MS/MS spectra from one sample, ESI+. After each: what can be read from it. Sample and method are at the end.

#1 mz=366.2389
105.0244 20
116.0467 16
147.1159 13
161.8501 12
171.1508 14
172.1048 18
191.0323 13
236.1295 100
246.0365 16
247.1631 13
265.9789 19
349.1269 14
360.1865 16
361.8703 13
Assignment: The ion is C19H32N3O4+. A better scan would help confirm this. It comes off at 1.8 min.

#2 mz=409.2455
98.0579 14
126.0543 5 C6H8NO2+
162.0582 8
195.1146 13
208.0579 7
215.1389 33 C10H19N2O3+
230.0428 13
236.0384 19
246.0115 5
312.1917 29 C15H26N3O4+ (C5H7NO lost)
313.1959 8
318.0609 8
407.1923 6
409.2472 100 C20H33N4O5+ precursor
Assignment: C20H33N4O5+; most likely C20H32N4O5 as [M+H]+. No structure assigned. A better scan would help confirm this. It comes off at 1.5 min.
Ranked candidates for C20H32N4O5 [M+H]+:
CC(C)C(NC(=O)C1CCCN1C(=O)C1CCCN1C(=O)C1CCCN1)C(=O)O (in silico) 17%
not listed 83%

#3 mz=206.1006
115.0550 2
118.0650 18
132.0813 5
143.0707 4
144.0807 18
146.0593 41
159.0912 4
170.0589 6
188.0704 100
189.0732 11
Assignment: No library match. No confident formula. By mass alone: 144.0807 C10H10N+, 132.0813 C9H10N+, 118.0650 C8H8N+. It comes off at 0.9 min.

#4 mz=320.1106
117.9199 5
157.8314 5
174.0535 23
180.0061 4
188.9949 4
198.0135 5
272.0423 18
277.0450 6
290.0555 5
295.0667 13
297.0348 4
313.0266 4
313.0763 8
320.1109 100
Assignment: The ion is C14H19NNaO6+. Another ion of the same compound would help confirm this. It comes off at 0.8 min.

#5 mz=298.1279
83.0857 8 C6H11+
85.0264 13
107.0512 8
129.0550 46 C6H9O3+
133.0647 8 C9H9O+
141.0995 11
147.0666 9
152.0686 100
171.9646 8
215.0173 8
220.0619 9 C11H10NO4+ (C3H10O2 lost)
236.9961 7
250.9429 14
272.0404 12
Assignment: Tentative composition C14H20NO6+. It comes off at 0.8 min.

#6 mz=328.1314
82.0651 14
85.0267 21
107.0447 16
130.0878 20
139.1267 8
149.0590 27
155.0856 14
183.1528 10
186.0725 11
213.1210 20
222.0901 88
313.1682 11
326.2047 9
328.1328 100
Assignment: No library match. No confident formula. By mass alone: 155.0856 C12H11+, 82.0651 C5H8N+. It comes off at 0.9 min.

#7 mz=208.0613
116.0464 4
120.0568 4
125.9881 3
134.0629 3
146.9985 3
150.0432 4
160.9433 3
162.0550 100 C9H8NO2+ (CH2O2 lost)
163.0582 18
179.0022 5
185.9213 3
190.0508 20 C10H8NO3+ (H2O lost)
196.0347 3
204.0360 3
Assignment: C10H10NO4+; most likely C10H9NO4 as [M+H]+. No structure assigned. A better scan would help confirm this. It comes off at 1.5 min.
Ranked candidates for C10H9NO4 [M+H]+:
2-(6-hydroxy-2-oxo-1,3-dihydroindol-3-yl)acetic acid, O=C(O)CC1C(=O)Nc2cc(O)ccc21 14%
2-(5-hydroxy-2-oxo-1,3-dihydroindol-3-yl)acetic acid, O=C(O)CC1C(=O)Nc2ccc(O)cc21 (in silico) 5%
not listed 81%

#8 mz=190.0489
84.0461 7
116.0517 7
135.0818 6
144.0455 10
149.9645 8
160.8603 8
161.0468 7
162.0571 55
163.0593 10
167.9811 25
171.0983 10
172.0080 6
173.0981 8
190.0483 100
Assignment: Tentative composition C10H8NO3+. It comes off at 1.3 min.

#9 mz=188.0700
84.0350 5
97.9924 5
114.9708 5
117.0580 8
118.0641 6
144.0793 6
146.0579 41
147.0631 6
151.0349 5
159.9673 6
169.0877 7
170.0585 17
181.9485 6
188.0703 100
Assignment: The ion is C11H10NO2+. It comes off at 0.9 min.

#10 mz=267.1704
83.0861 3 C6H11+
120.0779 2
137.0605 46 C8H9O2+
166.0846 8
179.0706 10 C10H11O3+ (C4H12N2 lost)
205.0540 2
220.1527 3
220.9058 2
242.0893 3
249.0591 3
250.1095 4
250.1434 36 C14H20NO3+ (NH3 lost)
251.1471 4
267.1713 100 C14H23N2O3+ precursor
Assignment: C14H23N2O3+; most likely C14H22N2O3 as [M+H]+. No structure assigned. A better scan would help confirm this. It comes off at 1.0 min.
Ranked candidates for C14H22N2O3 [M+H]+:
COc1cc(CCC(=O)NCCCCN)ccc1O 18%
not listed 82%

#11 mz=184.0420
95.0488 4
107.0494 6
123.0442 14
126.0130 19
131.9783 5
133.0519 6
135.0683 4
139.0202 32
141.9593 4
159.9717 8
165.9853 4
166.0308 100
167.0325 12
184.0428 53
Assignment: Tentative composition C8H10NO2S+. A better scan would help confirm this. It comes off at 1.4 min.

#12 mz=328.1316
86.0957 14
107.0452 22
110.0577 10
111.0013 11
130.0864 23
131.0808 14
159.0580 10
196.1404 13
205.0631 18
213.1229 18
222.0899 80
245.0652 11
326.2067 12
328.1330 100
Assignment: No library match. Ranked ion formulas (unconfirmed): C14H22N3O4S+ (71% of fragment height). By mass alone: 131.0808 C5H11N2O2+, 86.0957 C5H12N+. Often a marker: 86.0957 (leucine or isoleucine immonium); isomers are possible. It comes off at 0.9 min.

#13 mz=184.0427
90.9472 9
97.9712 17
113.9602 14
126.0145 15
133.0511 23
139.0206 47 C7H7OS+ (CH3NO lost)
141.9574 12
143.0050 8
148.0223 10 C8H6NS+ (2 H2O lost)
150.0563 10 C8H8NO2+ (H2S lost)
159.9679 49
166.0332 100 C8H8NOS+ (H2O lost)
177.9793 13
184.0438 24 C8H10NO2S+ precursor
Assignment: C8H10NO2S+; most likely C8H9NO2S as [M+H]+. No structure assigned. A better scan would help confirm this. It comes off at 1.4 min.

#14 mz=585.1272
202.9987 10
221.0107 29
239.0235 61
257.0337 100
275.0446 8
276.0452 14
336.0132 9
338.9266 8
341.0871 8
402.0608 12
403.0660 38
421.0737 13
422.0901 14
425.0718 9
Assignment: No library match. Ranked ion formulas (unconfirmed): C25H29O14S+ (93% of fragment height). It comes off at 1.4 min.

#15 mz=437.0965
169.0973 6 C8H13N2O2+
181.9749 5
197.0178 7 C5H6N2NaO5+
208.0537 6
230.0397 100
231.0413 7
240.0526 7
248.0929 8 C13H14NO4+
282.0261 17 C11H8NO8+
337.1066 6 C18H18NaO5+ (C2N2O3 lost)
371.0867 5
379.7327 5
394.8563 7
435.1092 5
Assignment: Tentative composition C20H18N2NaO8+. A better scan would help confirm this. It comes off at 1.6 min.

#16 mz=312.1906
105.0325 6
107.0837 6
130.0336 6
149.0590 85 C9H9O2+
167.1160 8
171.1225 6
197.1273 10 C10H17N2O2+
213.1022 8 C13H13N2O+ (C2H13NO3 lost)
213.1243 30 C10H17N2O3+ (C5H9NO lost)
214.1272 6
215.1388 48 C10H19N2O3+ (C5H7NO lost)
235.1422 6
310.1723 22
312.1913 100 C15H26N3O4+ precursor
Assignment: Tentatively Val-pro-pro, CC(C)C(N)C(=O)N1CCCC1C(=O)N1CCCC1C(=O)O or a related isomer (C15H25N3O4, [M+H]+). A better scan would help confirm this. It comes off at 0.7 min.
Ranked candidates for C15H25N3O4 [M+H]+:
Val-pro-pro, CC(C)C(N)C(=O)N1CCCC1C(=O)N1CCCC1C(=O)O 54%
Pro-Val-Pro, CC(C)C(NC(=O)C1CCCN1)C(=O)N1CCCC1C(=O)O 3%
not listed 43%

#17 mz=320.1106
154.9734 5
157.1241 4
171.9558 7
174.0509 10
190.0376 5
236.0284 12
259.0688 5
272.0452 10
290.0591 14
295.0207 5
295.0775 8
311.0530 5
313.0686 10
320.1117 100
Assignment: The ion is C14H19NNaO6+. Another ion of the same compound would help confirm this. It comes off at 0.8 min.

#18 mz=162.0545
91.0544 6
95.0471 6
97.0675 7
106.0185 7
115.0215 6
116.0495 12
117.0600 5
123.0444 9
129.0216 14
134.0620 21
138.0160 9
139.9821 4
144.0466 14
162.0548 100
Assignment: The ion is C9H8NO2+. Possibly formed in the source. It comes off at 1.5 min.

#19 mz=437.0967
154.9455 8
208.0506 7
230.0462 100 C12H8NO4+
231.0166 6
232.0632 9
235.0746 8
273.0820 6
275.0406 8
305.1706 7
334.1026 7 C18H17NNaO4+
337.0964 10
364.1160 6
381.0180 7
435.1712 11
Assignment: Tentative composition C20H18N2NaO8+. A better scan would help confirm this. It comes off at 1.6 min.

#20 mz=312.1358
84.0809 4 C5H10N+
107.0480 7
116.0538 5
149.0608 100 C9H9O2+
171.1473 8
182.0478 5
189.0692 21 C15H9+
206.0333 4
206.0948 14
213.1253 6
229.0583 7
235.0109 5
287.0186 5
294.0461 5
Assignment: Tentative composition C17H18N3O3+. A better scan would help confirm this. It comes off at 1.2 min.

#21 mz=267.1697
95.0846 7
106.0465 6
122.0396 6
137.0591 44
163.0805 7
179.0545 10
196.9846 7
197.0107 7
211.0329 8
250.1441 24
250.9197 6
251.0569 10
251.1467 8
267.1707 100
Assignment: C14H23N2O3+; most likely C14H22N2O3 as [M+H]+. No structure assigned. It comes off at 0.9 min.

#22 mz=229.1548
86.0961 32 C5H12N+
105.0344 11 C7H5O+
116.0026 3
116.0702 100 C5H10NO2+
118.0032 4
129.0973 3
132.1048 7
168.1461 4
173.0094 4
183.0698 4
205.0143 3
215.0260 6
216.0269 5
229.1527 53 C11H21N2O3+ precursor
Assignment: C11H21N2O3+; most likely C11H20N2O3 as [M+H]+. No structure assigned. Likely class: Carboxylic acids and derivatives. A better scan would help confirm this. It comes off at 0.9 min.

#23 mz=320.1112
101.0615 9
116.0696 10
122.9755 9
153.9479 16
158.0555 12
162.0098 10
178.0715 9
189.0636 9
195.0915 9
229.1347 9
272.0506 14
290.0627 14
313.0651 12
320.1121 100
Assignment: The ion is C14H19NNaO6+. Another ion of the same compound would help confirm this. It comes off at 0.8 min.

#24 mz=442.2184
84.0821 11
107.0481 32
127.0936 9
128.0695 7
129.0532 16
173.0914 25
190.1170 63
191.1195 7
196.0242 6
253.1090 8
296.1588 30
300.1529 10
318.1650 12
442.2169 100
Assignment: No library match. No confident formula. By mass alone: 84.0821 C5H10N+. Often a marker: 84.0821 (lysine or pipecolate immonium); isomers are possible. It comes off at 0.8 min.

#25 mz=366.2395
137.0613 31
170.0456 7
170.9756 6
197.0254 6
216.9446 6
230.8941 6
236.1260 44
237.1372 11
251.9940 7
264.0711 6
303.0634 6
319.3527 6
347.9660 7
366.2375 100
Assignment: The ion is C19H32N3O4+. A better scan would help confirm this. It comes off at 1.8 min.

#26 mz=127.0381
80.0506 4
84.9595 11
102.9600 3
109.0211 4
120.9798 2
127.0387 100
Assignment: Tentative composition C6H7O3+. A better scan would help confirm this. It comes off at 0.7 min.

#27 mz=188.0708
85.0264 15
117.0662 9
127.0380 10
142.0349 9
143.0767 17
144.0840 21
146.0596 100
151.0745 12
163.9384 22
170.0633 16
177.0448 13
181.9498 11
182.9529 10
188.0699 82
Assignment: The ion is C11H10NO2+. It comes off at 0.9 min.

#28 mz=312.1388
105.0338 13 C7H5O+
124.0739 5
129.1028 5 C6H13N2O+
149.0595 100 C9H9O2+
187.0202 5 C11H7OS+
189.0649 7 C10H9N2O2+
206.0931 15 C10H12N3O2+
207.0372 7
215.0190 6
236.0557 6
242.9537 5
295.9177 5
298.0132 5
303.1801 7
Assignment: C14H22N3O3S+; most likely C14H21N3O3S as [M+H]+. No structure assigned. A better scan would help confirm this. It comes off at 1.3 min.

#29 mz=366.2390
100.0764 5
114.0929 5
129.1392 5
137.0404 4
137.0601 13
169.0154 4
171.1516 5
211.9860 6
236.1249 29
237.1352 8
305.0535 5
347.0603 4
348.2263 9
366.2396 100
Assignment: The ion is C19H32N3O4+. A better scan would help confirm this. It comes off at 1.9 min.

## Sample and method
Sample origin: Homo sapiens
MS platform: impact
Run details: clinical group: healthy; material: feces; extract: ethanol-water (9:1); method: C18 reverse phase, ESI positive, Maxis Impact HD; time: day 18
Dataset: Malawi Legume Study
